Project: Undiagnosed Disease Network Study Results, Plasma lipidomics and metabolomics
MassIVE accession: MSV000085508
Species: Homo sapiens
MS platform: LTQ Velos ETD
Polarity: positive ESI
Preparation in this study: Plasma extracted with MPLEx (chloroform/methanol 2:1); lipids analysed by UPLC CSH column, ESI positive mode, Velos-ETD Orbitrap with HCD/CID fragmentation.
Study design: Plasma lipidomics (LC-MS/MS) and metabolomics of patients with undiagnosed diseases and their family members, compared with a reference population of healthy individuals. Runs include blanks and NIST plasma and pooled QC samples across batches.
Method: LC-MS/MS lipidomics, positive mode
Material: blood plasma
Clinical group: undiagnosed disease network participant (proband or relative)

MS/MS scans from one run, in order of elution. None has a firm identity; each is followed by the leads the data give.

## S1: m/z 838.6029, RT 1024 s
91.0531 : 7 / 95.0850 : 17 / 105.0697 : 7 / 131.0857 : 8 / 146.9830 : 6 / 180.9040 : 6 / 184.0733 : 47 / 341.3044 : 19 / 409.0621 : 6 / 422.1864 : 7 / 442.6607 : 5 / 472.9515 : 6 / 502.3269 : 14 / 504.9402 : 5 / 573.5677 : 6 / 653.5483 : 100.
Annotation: Small ions: 131.0857 C10H11+, 105.0697 C8H9+, 95.0850 C7H11+. No confident formula. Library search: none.

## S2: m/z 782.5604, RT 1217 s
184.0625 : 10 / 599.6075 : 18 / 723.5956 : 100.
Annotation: Composition C42H82NNaO8P+; not identified further. This scan alone may not settle the call.

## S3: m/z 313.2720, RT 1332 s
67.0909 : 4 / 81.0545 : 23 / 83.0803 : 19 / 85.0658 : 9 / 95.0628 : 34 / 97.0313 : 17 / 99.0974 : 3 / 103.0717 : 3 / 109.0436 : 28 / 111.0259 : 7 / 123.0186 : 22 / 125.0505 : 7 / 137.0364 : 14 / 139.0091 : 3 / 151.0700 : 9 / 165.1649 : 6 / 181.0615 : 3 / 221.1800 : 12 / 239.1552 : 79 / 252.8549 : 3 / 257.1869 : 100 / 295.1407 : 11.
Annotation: Composition C19H37O3+; not identified further. This scan alone may not settle the call. Some main peaks are unassigned, so the spectrum may be mixed.

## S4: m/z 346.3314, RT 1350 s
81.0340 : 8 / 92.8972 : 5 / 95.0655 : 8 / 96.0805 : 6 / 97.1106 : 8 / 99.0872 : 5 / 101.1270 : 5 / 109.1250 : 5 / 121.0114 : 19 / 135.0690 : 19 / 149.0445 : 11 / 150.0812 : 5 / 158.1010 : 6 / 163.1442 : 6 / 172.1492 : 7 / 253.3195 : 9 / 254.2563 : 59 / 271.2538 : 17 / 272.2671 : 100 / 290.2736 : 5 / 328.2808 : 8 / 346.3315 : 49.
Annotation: Small ions: 96.0805 C6H10N+. No confident formula. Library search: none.

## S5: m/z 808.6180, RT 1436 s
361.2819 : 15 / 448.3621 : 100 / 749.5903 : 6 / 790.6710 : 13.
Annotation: Composition C47H87NO7P+; not identified further. This scan alone may not settle the call.

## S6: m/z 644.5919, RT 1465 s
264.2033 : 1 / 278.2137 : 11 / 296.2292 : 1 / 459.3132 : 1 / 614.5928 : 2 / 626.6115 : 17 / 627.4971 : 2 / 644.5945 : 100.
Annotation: Composition C40H79NNaO3+; not identified further. This ion alone may not settle the call.

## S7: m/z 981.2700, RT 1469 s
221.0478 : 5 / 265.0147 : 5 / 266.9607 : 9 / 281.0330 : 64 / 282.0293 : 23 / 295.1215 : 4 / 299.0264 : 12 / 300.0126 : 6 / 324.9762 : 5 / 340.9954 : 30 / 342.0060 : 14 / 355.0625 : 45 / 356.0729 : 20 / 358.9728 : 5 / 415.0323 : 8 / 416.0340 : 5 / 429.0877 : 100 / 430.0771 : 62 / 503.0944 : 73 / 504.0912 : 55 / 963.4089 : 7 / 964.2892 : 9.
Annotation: Reads as siloxane background ion. This scan alone may not settle the call.

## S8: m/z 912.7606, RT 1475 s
95.0851 : 21 "C7H11+" / 99.0800 : 6 "C6H11O+" / 107.0850 : 6 "C8H11+" / 109.1008 : 12 "C8H13+" / 121.1010 : 9 "C9H13+" / 123.1162 : 10 "C9H15+" / 133.1009 : 7 "C10H13+" / 135.1165 : 9 "C10H15+" / 137.1324 : 7 "C10H17+" / 147.1165 : 22 "C11H15+" / 161.1319 : 7 "C12H17+" / 163.1479 : 9 "C12H19+" / 165.1272 : 13 "C11H17O+" / 184.0728 : 9 / 243.2099 : 7 "C18H27+" / 261.2207 : 11 "C18H29O+" / 263.2364 : 18 "C18H31O+" / 279.2311 : 36 "C18H31O2+" / 335.2195 : 6 / 599.5009 : 100 "C39H67O4+" / 615.4958 : 94 "C39H67O5+" / 617.5118 : 6 "C39H69O5+".
Annotation: Ion formula probably C57H102NO7+.

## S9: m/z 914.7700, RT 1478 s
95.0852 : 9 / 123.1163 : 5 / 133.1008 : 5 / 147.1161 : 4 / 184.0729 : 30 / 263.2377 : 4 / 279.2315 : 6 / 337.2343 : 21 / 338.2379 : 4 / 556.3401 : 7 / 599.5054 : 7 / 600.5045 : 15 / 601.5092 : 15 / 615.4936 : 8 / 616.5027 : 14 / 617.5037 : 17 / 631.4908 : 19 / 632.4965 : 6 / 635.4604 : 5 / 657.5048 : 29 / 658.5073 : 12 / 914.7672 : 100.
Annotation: Small ions: 147.1161 C11H15+, 133.1008 C10H13+, 123.1163 C9H15+, 95.0852 C7H11+. No confident formula. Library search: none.

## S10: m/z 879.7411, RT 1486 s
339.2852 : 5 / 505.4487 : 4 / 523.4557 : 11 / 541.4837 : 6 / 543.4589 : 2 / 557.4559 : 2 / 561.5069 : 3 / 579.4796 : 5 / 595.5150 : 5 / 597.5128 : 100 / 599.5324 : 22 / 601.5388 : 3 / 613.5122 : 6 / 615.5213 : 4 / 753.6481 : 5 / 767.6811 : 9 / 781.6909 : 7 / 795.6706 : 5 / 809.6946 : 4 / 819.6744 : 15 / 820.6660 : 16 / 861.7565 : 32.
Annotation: Ion formula probably C57H99O6+. This scan alone may not settle the call.

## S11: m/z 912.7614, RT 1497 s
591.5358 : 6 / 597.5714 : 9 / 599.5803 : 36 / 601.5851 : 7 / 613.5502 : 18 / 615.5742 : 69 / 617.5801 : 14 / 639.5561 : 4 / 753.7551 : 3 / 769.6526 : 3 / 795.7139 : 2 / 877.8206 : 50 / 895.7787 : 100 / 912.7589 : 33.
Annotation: Ion formula probably C57H102NO7+. This scan alone may not settle the call.

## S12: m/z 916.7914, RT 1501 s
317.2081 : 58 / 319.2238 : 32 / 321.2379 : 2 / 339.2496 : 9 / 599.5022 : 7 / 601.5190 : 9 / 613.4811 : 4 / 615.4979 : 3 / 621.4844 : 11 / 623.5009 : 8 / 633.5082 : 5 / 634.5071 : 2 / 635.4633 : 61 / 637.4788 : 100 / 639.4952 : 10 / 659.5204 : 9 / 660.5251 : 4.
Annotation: Ion formula probably C57H106NO7+.

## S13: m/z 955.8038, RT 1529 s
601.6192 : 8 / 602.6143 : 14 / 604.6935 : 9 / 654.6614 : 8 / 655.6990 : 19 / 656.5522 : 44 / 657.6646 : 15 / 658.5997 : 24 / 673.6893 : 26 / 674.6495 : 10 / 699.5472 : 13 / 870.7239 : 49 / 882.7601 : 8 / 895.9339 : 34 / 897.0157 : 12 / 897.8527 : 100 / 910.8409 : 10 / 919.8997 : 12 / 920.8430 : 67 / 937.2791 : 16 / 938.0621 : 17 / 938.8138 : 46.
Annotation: Ion formula probably C59H107N2O7+. This ion alone may not settle the call.

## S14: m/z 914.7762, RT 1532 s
93.0694 : 26 "C7H9+" / 95.0850 : 61 "C7H11+" / 107.0852 : 22 "C8H11+" / 109.1008 : 46 "C8H13+" / 121.1008 : 38 "C9H13+" / 123.1165 : 27 "C9H15+" / 135.1166 : 44 "C10H15+" / 147.1164 : 19 "C11H15+" / 149.1321 : 21 "C11H17+" / 163.1476 : 18 "C12H19+" / 184.0730 : 28 "C9H12O4+•" / 261.2210 : 34 "C18H29O+" / 263.2363 : 24 "C18H31O+" / 265.2517 : 29 "C18H33O+" / 279.2307 : 31 "C18H31O2+" / 337.2734 : 19 "C21H37O3+" / 599.5013 : 36 "C39H67O4+" / 601.5172 : 100 "C39H69O4+" / 603.5335 : 23 "C39H71O4+" / 615.4956 : 68 "C39H67O5+" / 617.5122 : 54 "C39H69O5+" / 896.7634 : 17.
Annotation: Ion formula probably C57H104NO7+.

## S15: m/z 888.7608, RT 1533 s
93.0692 : 22 "C7H9+" / 95.0850 : 61 "C7H11+" / 107.0849 : 20 "C8H11+" / 109.1008 : 49 "C8H13+" / 121.1008 : 42 "C9H13+" / 123.1165 : 28 "C9H15+" / 133.1009 : 22 "C10H13+" / 135.1165 : 45 "C10H15+" / 137.1319 : 20 "C10H17+" / 147.1166 : 19 "C11H15+" / 149.1320 : 21 "C11H17+" / 184.0727 : 28 "C9H12O4+•" / 261.2206 : 36 "C18H29O+" / 263.2363 : 21 "C18H31O+" / 279.2310 : 35 "C18H31O2+" / 575.5021 : 100 "C37H67O4+" / 577.5159 : 34 "C37H69O4+" / 589.4803 : 59 "C37H65O5+" / 591.4962 : 55 "C37H67O5+" / 601.5164 : 29 "C39H69O4+" / 603.5339 : 39 "C39H71O4+" / 615.4960 : 67 "C39H67O5+".
Annotation: Ion formula probably C55H102NO7+.

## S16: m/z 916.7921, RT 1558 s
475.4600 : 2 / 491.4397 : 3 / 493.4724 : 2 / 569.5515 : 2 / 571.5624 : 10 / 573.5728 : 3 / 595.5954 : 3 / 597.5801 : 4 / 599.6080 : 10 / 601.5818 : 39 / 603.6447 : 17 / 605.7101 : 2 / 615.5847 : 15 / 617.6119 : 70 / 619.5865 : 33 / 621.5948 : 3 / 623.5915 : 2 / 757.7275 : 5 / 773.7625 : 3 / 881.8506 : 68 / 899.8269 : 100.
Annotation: Composition C57H106NO7+; not identified further. This scan alone may not settle the call.

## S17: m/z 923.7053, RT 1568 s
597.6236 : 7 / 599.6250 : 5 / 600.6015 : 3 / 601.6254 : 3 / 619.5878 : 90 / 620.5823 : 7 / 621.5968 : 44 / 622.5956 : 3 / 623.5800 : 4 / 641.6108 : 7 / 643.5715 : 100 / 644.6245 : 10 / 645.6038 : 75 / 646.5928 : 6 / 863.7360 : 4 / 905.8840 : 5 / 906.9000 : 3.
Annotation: Composition C59H96NaO6+; not identified further. This ion alone may not settle the call.

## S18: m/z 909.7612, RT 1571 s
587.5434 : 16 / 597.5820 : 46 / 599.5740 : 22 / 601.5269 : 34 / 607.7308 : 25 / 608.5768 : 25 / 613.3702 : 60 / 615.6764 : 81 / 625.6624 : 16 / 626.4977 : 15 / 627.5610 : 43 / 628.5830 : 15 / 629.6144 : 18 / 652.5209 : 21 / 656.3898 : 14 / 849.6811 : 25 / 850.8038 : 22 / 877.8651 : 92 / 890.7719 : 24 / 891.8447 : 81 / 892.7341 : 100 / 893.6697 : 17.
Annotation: Ion formula probably C57H101N2O6+. This ion alone may not settle the call.

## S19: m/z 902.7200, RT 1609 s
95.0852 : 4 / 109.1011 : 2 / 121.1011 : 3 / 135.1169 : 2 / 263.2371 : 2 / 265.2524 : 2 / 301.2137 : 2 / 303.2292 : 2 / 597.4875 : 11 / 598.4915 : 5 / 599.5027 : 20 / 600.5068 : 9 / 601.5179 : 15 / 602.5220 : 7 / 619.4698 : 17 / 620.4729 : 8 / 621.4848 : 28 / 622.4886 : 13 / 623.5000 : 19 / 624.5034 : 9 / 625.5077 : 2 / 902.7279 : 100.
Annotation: Small ions: 135.1169 C10H15+, 121.1011 C9H13+, 109.1011 C8H13+, 95.0852 C7H11+. No confident formula. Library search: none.

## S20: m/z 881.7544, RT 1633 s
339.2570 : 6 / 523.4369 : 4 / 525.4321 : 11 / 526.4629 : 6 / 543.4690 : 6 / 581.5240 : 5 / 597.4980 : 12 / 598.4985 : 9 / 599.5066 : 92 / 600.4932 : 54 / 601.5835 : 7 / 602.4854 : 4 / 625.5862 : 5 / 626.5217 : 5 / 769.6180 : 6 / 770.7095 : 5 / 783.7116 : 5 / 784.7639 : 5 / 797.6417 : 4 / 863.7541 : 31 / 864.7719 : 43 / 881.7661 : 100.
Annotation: Ion formula probably C57H101O6+.

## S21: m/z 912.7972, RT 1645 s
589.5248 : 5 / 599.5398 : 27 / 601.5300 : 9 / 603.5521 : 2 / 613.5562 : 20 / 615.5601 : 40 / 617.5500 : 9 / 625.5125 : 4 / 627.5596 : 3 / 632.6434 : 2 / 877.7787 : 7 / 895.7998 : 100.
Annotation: Composition C58H106NO6+; not identified further.

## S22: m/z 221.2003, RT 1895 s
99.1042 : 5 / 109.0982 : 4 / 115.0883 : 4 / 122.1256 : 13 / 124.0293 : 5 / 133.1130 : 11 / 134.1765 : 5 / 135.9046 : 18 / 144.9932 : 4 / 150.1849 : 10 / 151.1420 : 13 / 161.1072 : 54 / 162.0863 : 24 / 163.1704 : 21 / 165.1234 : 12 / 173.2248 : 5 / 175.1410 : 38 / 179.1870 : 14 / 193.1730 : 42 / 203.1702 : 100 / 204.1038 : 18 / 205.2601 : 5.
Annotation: No confident formula. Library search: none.

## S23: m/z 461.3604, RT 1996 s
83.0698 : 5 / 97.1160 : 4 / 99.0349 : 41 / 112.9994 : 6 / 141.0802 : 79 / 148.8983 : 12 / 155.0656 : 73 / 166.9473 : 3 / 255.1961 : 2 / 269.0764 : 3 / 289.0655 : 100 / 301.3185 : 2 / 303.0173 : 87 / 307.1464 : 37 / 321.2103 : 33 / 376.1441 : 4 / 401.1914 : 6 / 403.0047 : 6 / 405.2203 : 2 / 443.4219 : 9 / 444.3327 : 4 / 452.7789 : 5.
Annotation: Ion formula probably C29H49O4+. This ion alone may not settle the call. Some main peaks are unassigned, so the spectrum may be mixed.
